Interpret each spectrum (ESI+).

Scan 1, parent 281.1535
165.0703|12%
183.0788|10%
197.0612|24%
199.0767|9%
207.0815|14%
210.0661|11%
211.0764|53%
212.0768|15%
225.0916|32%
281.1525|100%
Ion formula C19H21O2+; adduct and structure open. A better scan would help confirm this. tR 4.4 min.

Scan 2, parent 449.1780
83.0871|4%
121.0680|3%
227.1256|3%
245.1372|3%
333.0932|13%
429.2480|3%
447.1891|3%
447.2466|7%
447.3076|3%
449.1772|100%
Ion formula probably C21H30NaO9+. tR 4.4 min.

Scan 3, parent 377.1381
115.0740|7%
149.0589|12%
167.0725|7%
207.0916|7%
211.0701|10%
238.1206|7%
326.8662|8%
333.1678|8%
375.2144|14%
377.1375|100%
Ion formula probably C21H22NaO5+. This ion alone may not settle the call. tR 4.4 min.

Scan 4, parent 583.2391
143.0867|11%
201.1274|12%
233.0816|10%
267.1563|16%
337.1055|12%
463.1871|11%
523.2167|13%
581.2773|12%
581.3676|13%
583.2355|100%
Ion formula probably C26H40NaO13+. A better scan would help confirm this. tR 4.4 min.

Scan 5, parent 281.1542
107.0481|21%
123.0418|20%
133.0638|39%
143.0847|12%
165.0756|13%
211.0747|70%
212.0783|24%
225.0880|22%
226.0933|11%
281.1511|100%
Ion formula probably C19H21O2+. tR 4.4 min.

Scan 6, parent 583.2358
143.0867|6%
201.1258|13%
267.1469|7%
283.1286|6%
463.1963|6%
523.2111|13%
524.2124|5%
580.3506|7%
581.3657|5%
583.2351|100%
Ion formula probably C26H40NaO13+. A better scan would help confirm this. tR 4.4 min.

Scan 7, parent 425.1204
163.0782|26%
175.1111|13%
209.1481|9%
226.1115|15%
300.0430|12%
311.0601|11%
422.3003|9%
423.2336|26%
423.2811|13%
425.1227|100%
Ion formula probably C21H22NaO8+. A better scan would help confirm this. tR 4.4 min.

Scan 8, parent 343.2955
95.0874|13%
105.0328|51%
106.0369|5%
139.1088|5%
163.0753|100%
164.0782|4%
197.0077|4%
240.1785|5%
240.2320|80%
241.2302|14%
Ion formula probably C19H39N2O3+. A better scan would help confirm this. Confidence 0.87. tR 4.5 min.
Peak formulas, by exact mass: 240.2320 = C15H30NO+ | 163.0753 = C10H11O2+ | 105.0328 = C7H5O+

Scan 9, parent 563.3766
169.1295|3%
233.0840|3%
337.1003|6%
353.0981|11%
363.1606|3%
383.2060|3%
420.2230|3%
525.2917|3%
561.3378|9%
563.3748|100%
Ion formula C27H56NaO10+; adduct and structure open. This ion alone may not settle the call. tR 4.6 min.

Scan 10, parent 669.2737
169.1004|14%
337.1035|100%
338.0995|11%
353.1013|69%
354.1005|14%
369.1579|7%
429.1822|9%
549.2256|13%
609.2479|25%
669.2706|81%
Ion formula probably C30H46NaO15+. A better scan would help confirm this. Confidence 0.80. tR 4.6 min.
Peak formulas, by exact mass: 669.2706 = C30H46NaO15+ (precursor) | 609.2479 = C28H42NaO13+ (loss of C2H4O2) | 353.1013 = C20H17O6+ | 338.0995 = C16H18O8+• | 169.1004 = C13H13+

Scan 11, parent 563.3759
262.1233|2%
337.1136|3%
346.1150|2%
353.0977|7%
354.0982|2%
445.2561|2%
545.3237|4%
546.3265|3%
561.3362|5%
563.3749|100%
Ion formula probably C27H56NaO10+. This ion alone may not settle the call. tR 4.6 min.

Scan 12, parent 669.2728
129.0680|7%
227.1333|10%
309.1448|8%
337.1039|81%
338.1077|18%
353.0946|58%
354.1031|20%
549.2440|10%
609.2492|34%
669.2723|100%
Ion formula probably C30H46NaO15+. A better scan would help confirm this. Confidence 0.80. tR 4.6 min.
Peak formulas, by exact mass: 669.2723 = C30H46NaO15+ (precursor) | 609.2492 = C28H42NaO13+ (loss of C2H4O2) | 309.1448 = C18H22NaO3+

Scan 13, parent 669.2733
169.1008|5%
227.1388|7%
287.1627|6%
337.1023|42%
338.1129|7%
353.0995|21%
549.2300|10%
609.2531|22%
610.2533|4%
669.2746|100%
Ion formula probably C30H46NaO15+. A better scan would help confirm this. Confidence 0.80. tR 4.6 min.
Peak formulas, by exact mass: 669.2746 = C30H46NaO15+ (precursor) | 227.1388 = C14H20NaO+ | 169.1008 = C13H13+

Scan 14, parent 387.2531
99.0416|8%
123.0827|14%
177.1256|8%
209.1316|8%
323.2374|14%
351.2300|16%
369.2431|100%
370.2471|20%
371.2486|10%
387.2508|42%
Likely formula C24H34O4 ([M+H]+, ion C24H35O4+). Confidence 0.79. tR 4.6 min.
Ranked candidates for C24H34O4 [M+H]+: 1,7-Dioxo-5beta-chol-2-en-24-oic acid, CC(CCC(=O)O)C1CCC2C3C(=O)CC4CC=CC(=O)C4(C)C3CCC12C: 0.07 | 7,12-Dioxochol-5-en-24-oic Acid, CC(CCC(=O)O)C1CCC2C3C(=O)C=C4CCCCC4(C)C3CC(=O)C12C: 0.04 | 3,12-Dioxo-5beta-chol-8(14)-en-24-oic Acid, CC(CCC(=O)O)C1CCC2=C3CCC4CC(=O)CCC4(C)C3CC(=O)C21C: 0.04 | 3,12-Dioxochol-4-en-24-oic Acid, CC(CCC(=O)O)C1CCC2C3CCC4=CC(=O)CCC4(C)C3CC(=O)C12C: 0.04 | something else: 0.81
Peak formulas, by exact mass: 369.2431 = C24H33O3+ (loss of H2O) | 351.2300 = C24H31O2+ (loss of 2 H2O) | 323.2374 = C23H31O+ (loss of CH2O2 + H2O) | 209.1316 = C16H17+

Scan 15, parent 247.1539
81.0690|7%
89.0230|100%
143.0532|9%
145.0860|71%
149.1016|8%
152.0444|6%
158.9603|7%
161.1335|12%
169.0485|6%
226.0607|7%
Likely formula C12H22O5 ([M+H]+, ion C12H23O5+). Confidence 0.82. tR 4.6 min.
Ranked candidates for C12H22O5 [M+H]+: butyl 2-(2-butoxy-2-oxoethoxy)acetate, CCCCOC(=O)COCC(=O)OCCCC: 0.20 | dibutyl (s)-malate, CCCCOC(=O)CC(O)C(=O)OCCCC: 0.08 | butyl 2-[2-(2-methylpropoxy)-2-oxoethoxy]acetate, CCCCOC(=O)COCC(=O)OCC(C)C: 0.05 | something else: 0.67
Peak formulas, by exact mass: 145.0860 = C7H13O3+ | 89.0230 = C3H5O3+ | 81.0690 = C6H9+

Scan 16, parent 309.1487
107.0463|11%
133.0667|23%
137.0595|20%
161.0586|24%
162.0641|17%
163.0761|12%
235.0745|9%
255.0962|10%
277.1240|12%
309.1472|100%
Ion formula probably C20H21O3+. A better scan would help confirm this. tR 4.6 min.

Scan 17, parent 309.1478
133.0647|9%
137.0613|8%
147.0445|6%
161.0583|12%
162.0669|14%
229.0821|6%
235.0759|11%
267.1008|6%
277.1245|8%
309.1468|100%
Likely formula C20H20O3 ([M+H]+, ion C20H21O3+). tR 4.7 min.

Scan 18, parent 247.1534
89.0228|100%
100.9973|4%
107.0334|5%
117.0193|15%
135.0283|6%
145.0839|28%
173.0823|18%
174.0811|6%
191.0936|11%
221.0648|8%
Ion formula probably C12H23O5+. A better scan would help confirm this. Confidence 0.69. tR 4.7 min.
Ranked candidates for C12H22O5 [M+H]+: butyl 2-(2-butoxy-2-oxoethoxy)acetate, CCCCOC(=O)COCC(=O)OCCCC: 0.21 | dibutyl (s)-malate, CCCCOC(=O)CC(O)C(=O)OCCCC: 0.06 | something else: 0.73
Peak formulas, by exact mass: 135.0283 = C4H7O5+ | 107.0334 = C3H7O4+ | 89.0228 = C3H5O3+

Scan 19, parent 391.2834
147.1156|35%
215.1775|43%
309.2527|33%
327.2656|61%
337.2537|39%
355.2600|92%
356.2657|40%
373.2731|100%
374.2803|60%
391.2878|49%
Ion formula C24H39O4+; adduct and structure open. A better scan would help confirm this. Confidence 0.98. tR 4.7 min.
Peak formulas, by exact mass: 391.2878 = C24H39O4+ (precursor) | 374.2803 = C24H38O3+• | 373.2731 = C24H37O3+ (loss of H2O) | 337.2537 = C24H33O+ (loss of 3 H2O) | 327.2656 = C23H35O+ (loss of CH2O2 + H2O) | 147.1156 = C11H15+

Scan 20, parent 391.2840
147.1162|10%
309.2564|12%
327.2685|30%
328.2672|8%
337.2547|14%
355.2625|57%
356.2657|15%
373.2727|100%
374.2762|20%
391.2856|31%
[M+H]+ of C24H38O4; best candidate, uncertain: 12-Ketolithocholic acid, CC(CCC(=O)O)C1CCC2C3CCC4CC(O)CCC4(C)C3CC(=O)C12C. Confidence 0.58. tR 4.7 min.
Ranked candidates for C24H38O4 [M+H]+: 12-Ketolithocholic acid, CC(CCC(=O)O)C1CCC2C3CCC4CC(O)CCC4(C)C3CC(=O)C12C: 0.58 | CC(CCC(=O)O)C1CCC2C3CCC4CCCCC4(C)C3C(=O)C(O)C12C: 0.07 | 3beta-Hydroxy-11-oxo-5beta-cholan-24-oic Acid, CC(CCC(=O)O)C1CCC2C3CCC4CC(O)CCC4(C)C3C(=O)CC12C: 0.04 | 3a,7k-chenodeoxy-cholic-acid, CC(CCC(=O)O)C1CCC2C3C(=O)CC4CC(O)CCC4(C)C3CCC12C: 0.04 | 7beta-Hydroxy-12-oxo-5beta-cholan-24-oic Acid, CC(CCC(=O)O)C1CCC2C3C(O)CC4CCCCC4(C)C3CC(=O)C12C: 0.04 | something else: 0.23
Peak formulas, by exact mass: 391.2856 = C24H39O4+ (precursor) | 373.2727 = C24H37O3+ (loss of H2O) | 355.2625 = C24H35O2+ (loss of 2 H2O) | 327.2685 = C23H35O+ (loss of CH2O2 + H2O) | 309.2564 = C23H33+ (loss of CH6O4) | 147.1162 = C11H15+

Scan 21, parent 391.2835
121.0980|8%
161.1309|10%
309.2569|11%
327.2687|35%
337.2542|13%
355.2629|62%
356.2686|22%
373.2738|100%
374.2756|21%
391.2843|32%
[M+H]+ of C24H38O4; best candidate, uncertain: 12-Ketolithocholic acid, CC(CCC(=O)O)C1CCC2C3CCC4CC(O)CCC4(C)C3CC(=O)C12C. Likely class: Steroids and steroid derivatives. Confidence 0.58. tR 4.8 min.
Ranked candidates for C24H38O4 [M+H]+: 12-Ketolithocholic acid, CC(CCC(=O)O)C1CCC2C3CCC4CC(O)CCC4(C)C3CC(=O)C12C: 0.58 | CC(CCC(=O)O)C1CCC2C3CCC4CCCCC4(C)C3C(=O)C(O)C12C: 0.07 | 3beta-Hydroxy-11-oxo-5beta-cholan-24-oic Acid, CC(CCC(=O)O)C1CCC2C3CCC4CC(O)CCC4(C)C3C(=O)CC12C: 0.04 | 3a,7k-chenodeoxy-cholic-acid, CC(CCC(=O)O)C1CCC2C3C(=O)CC4CC(O)CCC4(C)C3CCC12C: 0.04 | 7beta-Hydroxy-12-oxo-5beta-cholan-24-oic Acid, CC(CCC(=O)O)C1CCC2C3C(O)CC4CCCCC4(C)C3CC(=O)C12C: 0.04 | something else: 0.23
Peak formulas, by exact mass: 391.2843 = C24H39O4+ (precursor) | 373.2738 = C24H37O3+ (loss of H2O) | 355.2629 = C24H35O2+ (loss of 2 H2O) | 327.2687 = C23H35O+ (loss of CH2O2 + H2O) | 309.2569 = C23H33+ (loss of CH6O4)

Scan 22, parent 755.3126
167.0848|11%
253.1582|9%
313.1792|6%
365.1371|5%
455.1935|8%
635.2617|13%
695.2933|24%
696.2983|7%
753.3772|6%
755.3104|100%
Ion formula probably C34H52NaO17+. A better scan would help confirm this. Confidence 0.87. tR 4.8 min.
Peak formulas, by exact mass: 755.3104 = C34H52NaO17+ (precursor) | 695.2933 = C34H47O15+ (loss of H5NaO2) | 313.1792 = C20H25O3+ | 253.1582 = C18H21O+ | 167.0848 = C13H11+

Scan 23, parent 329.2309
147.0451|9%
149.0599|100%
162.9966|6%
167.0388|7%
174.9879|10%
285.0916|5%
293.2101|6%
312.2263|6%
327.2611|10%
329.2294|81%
Tentative formulas, best first: C18H33O5+ (31% of fragment height). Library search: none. tR 4.8 min.

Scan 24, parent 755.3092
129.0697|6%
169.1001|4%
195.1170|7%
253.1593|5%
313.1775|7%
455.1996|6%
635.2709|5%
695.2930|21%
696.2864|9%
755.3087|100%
Ion formula probably C34H52NaO17+. Confidence 0.59. tR 4.8 min.
Peak formulas, by exact mass: 755.3087 = C34H52NaO17+ (precursor) | 695.2930 = C34H47O15+ (loss of H5NaO2) | 635.2709 = C32H43O13+ | 253.1593 = C18H21O+ | 195.1170 = C15H15+ | 169.1001 = C13H13+ | 129.0697 = C10H9+

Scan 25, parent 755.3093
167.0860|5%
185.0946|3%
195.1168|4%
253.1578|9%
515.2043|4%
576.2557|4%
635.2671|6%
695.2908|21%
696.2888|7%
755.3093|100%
Ion formula probably C34H52NaO17+. Confidence 0.59. tR 4.8 min.
Peak formulas, by exact mass: 755.3093 = C34H52NaO17+ (precursor) | 576.2557 = C28H41NaO11+• | 253.1578 = C18H21O+ | 195.1168 = C15H15+ | 185.0946 = C13H13O+ | 167.0860 = C13H11+

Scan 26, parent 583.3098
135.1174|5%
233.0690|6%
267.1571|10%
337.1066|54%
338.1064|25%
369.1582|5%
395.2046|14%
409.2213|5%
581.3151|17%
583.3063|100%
Ion formula probably C28H48NaO11+. This ion alone may not settle the call. tR 4.8 min.

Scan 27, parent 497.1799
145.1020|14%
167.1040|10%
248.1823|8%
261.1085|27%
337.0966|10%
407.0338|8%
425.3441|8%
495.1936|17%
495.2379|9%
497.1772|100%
Ion formula probably C25H30NaO9+. A better scan would help confirm this. tR 4.8 min.

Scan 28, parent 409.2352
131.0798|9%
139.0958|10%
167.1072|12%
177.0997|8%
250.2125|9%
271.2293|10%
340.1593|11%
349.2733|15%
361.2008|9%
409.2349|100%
Ion formula probably C24H34NaO4+. This ion alone may not settle the call. tR 4.9 min.

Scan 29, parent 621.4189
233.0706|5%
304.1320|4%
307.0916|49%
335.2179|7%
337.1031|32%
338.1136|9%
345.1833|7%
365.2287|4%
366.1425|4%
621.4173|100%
Ion formula probably C30H62NaO11+. This ion alone may not settle the call. tR 4.9 min.

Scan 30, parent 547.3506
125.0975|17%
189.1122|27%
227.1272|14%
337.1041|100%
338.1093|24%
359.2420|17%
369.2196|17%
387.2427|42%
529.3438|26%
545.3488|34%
Ion formula probably C28H51O10+. A better scan would help confirm this. Some main peaks are unassigned, so the spectrum may be mixed. tR 4.9 min.

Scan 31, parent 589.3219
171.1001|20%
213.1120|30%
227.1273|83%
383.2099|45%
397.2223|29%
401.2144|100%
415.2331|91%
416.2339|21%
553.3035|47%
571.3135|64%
Ion formula probably C29H49O12+. tR 4.9 min.
Peak formulas, by exact mass: 571.3135 = C29H47O11+ (loss of H2O) | 415.2331 = C21H35O8+ | 401.2144 = C20H33O8+ | 397.2223 = C21H33O7+ | 227.1273 = C12H19O4+ | 213.1120 = C11H17O4+ | 171.1001 = C9H15O3+

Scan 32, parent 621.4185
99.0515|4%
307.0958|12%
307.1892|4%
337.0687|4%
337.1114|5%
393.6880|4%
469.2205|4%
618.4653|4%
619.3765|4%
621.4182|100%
Ion formula probably C30H62NaO11+. This ion alone may not settle the call. tR 4.9 min.

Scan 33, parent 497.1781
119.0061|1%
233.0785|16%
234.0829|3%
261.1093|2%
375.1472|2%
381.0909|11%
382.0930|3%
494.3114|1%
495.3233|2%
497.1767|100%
Ion formula probably C25H30NaO9+. tR 4.9 min.

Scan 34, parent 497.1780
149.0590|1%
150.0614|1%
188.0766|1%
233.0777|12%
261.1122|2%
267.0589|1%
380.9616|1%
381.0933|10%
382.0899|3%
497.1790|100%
Ion formula probably C25H30NaO9+. A better scan would help confirm this. Confidence 0.80. tR 5.0 min.
Peak formulas, by exact mass: 497.1790 = C25H30NaO9+ (precursor) | 381.0933 = C19H18NaO7+ | 261.1122 = C15H17O4+ | 233.0777 = C11H14NaO4+ | 149.0590 = C9H9O2+

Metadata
Sample origin: Homo sapiens
MS platform: maXis
This injection: material: feces
Project: Danone fermentation study
Accession: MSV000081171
